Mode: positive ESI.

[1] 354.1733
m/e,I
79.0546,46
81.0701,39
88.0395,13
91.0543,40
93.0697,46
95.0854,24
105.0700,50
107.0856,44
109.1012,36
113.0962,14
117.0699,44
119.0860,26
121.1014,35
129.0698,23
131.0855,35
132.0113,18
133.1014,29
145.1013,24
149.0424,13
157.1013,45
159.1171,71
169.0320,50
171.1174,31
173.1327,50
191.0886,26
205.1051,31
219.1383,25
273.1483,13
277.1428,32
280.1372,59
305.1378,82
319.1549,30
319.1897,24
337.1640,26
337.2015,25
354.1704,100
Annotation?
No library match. Formula: undetermined. Small ions: 173.1327 C13H17+, 171.1174 C13H15+, 159.1171 C12H15+, 131.0855 C10H11+, 129.0698 C10H9+, 121.1014 C9H13+, 119.0860 C9H11+, 117.0699 C9H9+, 113.0962 C7H13O+, 109.1012 C8H13+, 107.0856 C8H11+, 105.0700 C8H9+, 95.0854 C7H11+, 93.0697 C7H9+, 91.0543 C7H7+, 88.0395 C3H6NO2+, 81.0701 C6H9+, 79.0546 C6H7+. Possible markers: 91.0543 (benzyl or tropylium). Retention time: 479 s.

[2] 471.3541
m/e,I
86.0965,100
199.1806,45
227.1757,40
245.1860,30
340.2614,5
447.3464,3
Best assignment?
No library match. Formula: undetermined. Small ions: 86.0965 C5H12N+. Possible markers: 86.0965 (leucine or isoleucine immonium). Retention time: 361 s.

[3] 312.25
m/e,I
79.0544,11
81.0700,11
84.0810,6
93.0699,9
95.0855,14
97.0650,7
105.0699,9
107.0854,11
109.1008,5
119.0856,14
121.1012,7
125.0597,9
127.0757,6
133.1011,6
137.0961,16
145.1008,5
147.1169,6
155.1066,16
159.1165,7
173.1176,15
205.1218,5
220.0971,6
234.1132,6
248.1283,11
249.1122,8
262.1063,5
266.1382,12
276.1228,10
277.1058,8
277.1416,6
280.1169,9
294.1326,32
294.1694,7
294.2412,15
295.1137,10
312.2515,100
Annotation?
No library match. Formula: undetermined. Small ions: 109.1008 C8H13+, 107.0854 C8H11+, 105.0699 C8H9+, 97.0650 C6H9O+, 95.0855 C7H11+, 93.0699 C7H9+, 84.0810 C5H10N+, 81.0700 C6H9+, 79.0544 C6H7+. Possible markers: 84.0810 (lysine or pipecolate immonium). Retention time: 261 s.

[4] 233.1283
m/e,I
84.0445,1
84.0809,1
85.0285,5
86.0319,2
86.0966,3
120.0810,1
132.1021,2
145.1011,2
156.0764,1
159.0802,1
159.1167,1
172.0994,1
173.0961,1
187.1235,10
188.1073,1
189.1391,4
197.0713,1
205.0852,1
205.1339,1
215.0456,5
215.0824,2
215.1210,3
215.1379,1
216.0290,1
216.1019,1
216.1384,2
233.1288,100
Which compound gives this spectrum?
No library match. Formula: undetermined. Small ions: 159.1167 C12H15+, 120.0810 C8H10N+, 86.0966 C5H12N+, 85.0285 C4H5O2+, 84.0809 C5H10N+, 84.0445 C4H6NO+. Possible markers: 86.0966 (leucine or isoleucine immonium). Retention time: 118 s.

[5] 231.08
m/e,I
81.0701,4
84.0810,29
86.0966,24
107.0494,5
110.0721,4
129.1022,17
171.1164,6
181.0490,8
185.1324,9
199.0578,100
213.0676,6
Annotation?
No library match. Formula: undetermined. Small ions: 129.1022 C6H13N2O+, 107.0494 C7H7O+, 86.0966 C5H12N+, 84.0810 C5H10N+. Possible markers: 86.0966 (leucine or isoleucine immonium), 84.0810 (lysine or pipecolate immonium). Retention time: 54 s.

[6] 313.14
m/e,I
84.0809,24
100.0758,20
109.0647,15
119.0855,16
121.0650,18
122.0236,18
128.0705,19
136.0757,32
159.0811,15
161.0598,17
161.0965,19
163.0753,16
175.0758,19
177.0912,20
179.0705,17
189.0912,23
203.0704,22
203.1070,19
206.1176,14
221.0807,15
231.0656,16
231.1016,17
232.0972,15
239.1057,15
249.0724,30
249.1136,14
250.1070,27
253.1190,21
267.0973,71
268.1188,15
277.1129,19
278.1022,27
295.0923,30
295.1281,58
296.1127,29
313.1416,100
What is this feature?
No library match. Formula: undetermined. Small ions: 136.0757 C8H10NO+, 128.0705 C6H10NO2+, 121.0650 C8H9O+, 119.0855 C9H11+, 109.0647 C7H9O+, 100.0758 C5H10NO+, 84.0809 C5H10N+. Possible markers: 136.0757 (tyrosine immonium), 84.0809 (lysine or pipecolate immonium). Retention time: 147 s.

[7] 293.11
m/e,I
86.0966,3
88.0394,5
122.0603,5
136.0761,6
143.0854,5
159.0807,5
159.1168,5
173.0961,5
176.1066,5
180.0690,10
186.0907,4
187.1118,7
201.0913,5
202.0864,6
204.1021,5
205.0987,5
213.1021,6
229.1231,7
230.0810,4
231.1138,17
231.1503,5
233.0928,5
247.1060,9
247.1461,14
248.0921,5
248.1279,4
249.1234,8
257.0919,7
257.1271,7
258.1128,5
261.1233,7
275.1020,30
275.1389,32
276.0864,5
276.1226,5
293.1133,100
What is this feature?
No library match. Formula: undetermined. Small ions: 136.0761 C8H10NO+, 122.0603 C7H8NO+, 88.0394 C3H6NO2+, 86.0966 C5H12N+. Possible markers: 136.0761 (tyrosine immonium). Retention time: 146 s.

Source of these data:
Source given for the study: environmental samples
Mass spectrometer: Q Exactive
Preparation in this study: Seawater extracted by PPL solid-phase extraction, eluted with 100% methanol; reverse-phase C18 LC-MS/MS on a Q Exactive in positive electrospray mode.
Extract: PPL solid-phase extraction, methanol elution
Latitude and longitude as deposited: 34.85 N, 121.41 W
Material: seawater dissolved organic matter
Method: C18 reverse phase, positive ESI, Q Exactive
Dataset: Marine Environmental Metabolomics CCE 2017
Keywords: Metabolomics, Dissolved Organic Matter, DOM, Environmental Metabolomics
